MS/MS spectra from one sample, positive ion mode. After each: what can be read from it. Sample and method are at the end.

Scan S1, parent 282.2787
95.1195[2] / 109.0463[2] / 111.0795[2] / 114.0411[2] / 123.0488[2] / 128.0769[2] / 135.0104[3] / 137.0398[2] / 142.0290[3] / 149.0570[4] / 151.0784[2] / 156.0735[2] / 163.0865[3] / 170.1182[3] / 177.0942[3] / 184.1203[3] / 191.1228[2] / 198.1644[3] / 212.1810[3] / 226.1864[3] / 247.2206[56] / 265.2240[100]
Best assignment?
Ion formula probably C18H36NO+. A better scan would help confirm this. Some main peaks are unassigned, so the spectrum may be mixed. tR 27.9 min.

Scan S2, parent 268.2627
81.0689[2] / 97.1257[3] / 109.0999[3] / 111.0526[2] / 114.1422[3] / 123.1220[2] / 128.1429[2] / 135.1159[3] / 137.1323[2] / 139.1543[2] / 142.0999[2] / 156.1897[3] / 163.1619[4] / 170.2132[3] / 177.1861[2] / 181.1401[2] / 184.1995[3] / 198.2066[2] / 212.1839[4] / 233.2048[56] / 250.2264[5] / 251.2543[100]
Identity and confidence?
Ion formula probably C17H34NO+. Some main peaks are unassigned, so the spectrum may be mixed. tR 26.1 min.

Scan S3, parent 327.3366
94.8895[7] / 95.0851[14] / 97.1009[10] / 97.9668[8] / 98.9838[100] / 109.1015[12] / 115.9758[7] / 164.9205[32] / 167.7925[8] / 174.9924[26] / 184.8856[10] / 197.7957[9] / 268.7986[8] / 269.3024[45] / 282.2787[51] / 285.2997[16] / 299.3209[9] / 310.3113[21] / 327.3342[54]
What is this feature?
Losses from the precursor: NH3 to 310.3113, C2H7N to 282.2787. Small ions: 109.1015 C8H13+, 97.1009 C7H13+, 95.0851 C7H11+. tR 26.9 min.

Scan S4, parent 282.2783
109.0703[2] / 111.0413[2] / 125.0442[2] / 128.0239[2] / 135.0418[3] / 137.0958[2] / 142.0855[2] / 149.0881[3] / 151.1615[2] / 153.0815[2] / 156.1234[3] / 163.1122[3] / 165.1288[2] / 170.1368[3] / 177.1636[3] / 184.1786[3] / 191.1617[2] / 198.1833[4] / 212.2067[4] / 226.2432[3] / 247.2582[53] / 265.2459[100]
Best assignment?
Ion formula probably C18H36NO+. Some main peaks are unassigned, so the spectrum may be mixed. tR 25.7 min.

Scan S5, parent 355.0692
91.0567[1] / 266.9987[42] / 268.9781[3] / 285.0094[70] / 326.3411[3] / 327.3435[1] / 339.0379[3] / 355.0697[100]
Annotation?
Reads as siloxane background ion. Estimated probability 0.95. tR 25.3 min.

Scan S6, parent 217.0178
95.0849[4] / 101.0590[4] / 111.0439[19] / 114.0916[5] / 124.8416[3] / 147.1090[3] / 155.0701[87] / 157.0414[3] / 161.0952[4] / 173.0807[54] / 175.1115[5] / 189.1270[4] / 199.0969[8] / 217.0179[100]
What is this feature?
Small ions: 111.0439 C6H7O2+. tR 27.6 min.

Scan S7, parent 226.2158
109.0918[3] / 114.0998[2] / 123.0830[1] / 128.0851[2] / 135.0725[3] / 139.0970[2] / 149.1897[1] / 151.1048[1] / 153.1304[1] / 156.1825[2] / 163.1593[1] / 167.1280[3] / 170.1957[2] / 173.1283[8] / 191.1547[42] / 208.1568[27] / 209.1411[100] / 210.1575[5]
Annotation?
Composition C14H28NO+; not identified further. A better scan would help confirm this. Some main peaks are unassigned, so the spectrum may be mixed. tR 26.5 min.

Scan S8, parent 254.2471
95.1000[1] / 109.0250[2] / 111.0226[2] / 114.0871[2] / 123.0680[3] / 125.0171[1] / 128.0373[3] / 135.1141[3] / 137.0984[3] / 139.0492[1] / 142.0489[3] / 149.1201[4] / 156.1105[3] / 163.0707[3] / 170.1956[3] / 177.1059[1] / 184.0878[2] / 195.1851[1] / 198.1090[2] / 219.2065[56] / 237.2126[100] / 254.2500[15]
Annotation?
Composition C16H32NO+; not identified further. A better scan would help confirm this. Some main peaks are unassigned, so the spectrum may be mixed. tR 25.8 min.

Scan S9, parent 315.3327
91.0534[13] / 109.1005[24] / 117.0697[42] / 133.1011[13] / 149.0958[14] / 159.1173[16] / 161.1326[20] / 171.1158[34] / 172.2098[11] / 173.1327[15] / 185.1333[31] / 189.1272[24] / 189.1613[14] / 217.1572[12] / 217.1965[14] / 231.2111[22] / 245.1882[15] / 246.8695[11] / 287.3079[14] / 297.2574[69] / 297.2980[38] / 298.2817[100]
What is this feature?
Small ions: 109.1005 C8H13+, 91.0534 C7H7+. tR 25.5 min.

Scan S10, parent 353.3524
95.0854[60] C7H11+ / 97.1005[60] C7H13+ / 109.1009[100] C8H13+ / 111.1168[54] C8H15+ / 123.1169[76] C9H15+ / 128.9533[27] / 135.1156[24] / 137.1323[47] C10H17+ / 151.1479[90] C11H19+ / 160.8275[18] / 165.1620[23] / 188.1620[17] / 191.1796[29] C14H23+ / 193.1947[18] C14H25+ / 247.2383[20] / 265.1513[24] / 332.6911[17] / 335.2911[28]
Which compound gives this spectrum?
Ion formula probably C22H45N2O+. A better scan would help confirm this. Estimated probability 0.63. tR 26.1 min.

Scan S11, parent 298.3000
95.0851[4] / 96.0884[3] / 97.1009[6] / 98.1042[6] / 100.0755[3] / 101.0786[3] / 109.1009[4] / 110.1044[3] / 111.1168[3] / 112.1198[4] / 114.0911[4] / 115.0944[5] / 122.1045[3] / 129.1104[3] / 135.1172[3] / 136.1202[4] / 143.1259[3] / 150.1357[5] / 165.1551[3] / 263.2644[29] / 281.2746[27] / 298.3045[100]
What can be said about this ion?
Losses from the precursor: NH3 to 281.2746, H2O + NH3 to 263.2644. Small ions: 97.1009 C7H13+, 95.0851 C7H11+. tR 27.3 min.

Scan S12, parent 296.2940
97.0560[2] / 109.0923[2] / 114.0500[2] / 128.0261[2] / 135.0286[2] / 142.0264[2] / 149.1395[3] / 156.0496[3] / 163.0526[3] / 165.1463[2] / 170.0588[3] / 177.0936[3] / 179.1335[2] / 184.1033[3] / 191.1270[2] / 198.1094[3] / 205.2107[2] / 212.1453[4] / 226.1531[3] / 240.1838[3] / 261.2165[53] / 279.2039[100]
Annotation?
Composition C19H38NO+; not identified further. A better scan would help confirm this. Some main peaks are unassigned, so the spectrum may be mixed. tR 27.8 min.

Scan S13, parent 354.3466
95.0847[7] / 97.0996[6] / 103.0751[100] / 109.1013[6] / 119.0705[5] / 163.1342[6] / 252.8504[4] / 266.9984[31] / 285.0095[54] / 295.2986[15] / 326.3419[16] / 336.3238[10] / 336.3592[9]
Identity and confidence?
Small ions: 119.0705 C5H11O3+, 109.1013 C8H13+, 103.0751 C5H11O2+, 95.0847 C7H11+. tR 27.6 min.

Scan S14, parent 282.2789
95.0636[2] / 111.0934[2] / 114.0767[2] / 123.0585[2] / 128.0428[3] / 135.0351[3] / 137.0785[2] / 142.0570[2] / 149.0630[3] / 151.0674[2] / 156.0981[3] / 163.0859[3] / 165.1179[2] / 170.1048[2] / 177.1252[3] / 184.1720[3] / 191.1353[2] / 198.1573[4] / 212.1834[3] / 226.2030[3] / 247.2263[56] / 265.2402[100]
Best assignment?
Composition C18H36NO+; not identified further. A better scan would help confirm this. tR 26.8 min.

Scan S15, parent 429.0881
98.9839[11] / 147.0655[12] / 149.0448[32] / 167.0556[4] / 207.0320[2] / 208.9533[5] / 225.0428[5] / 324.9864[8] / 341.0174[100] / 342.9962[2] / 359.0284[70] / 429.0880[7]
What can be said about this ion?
Reads as siloxane background ion. Estimated probability 0.95. tR 27.2 min.

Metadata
Source: Homo sapiens
MS platform: LTQ Orbitrap Velos
Material: Calu-3 2B4 cells
Time: 3 hours
Method: lipidomics, positive mode
Treatment: MERS-CoV delta4b mutant infection
Study: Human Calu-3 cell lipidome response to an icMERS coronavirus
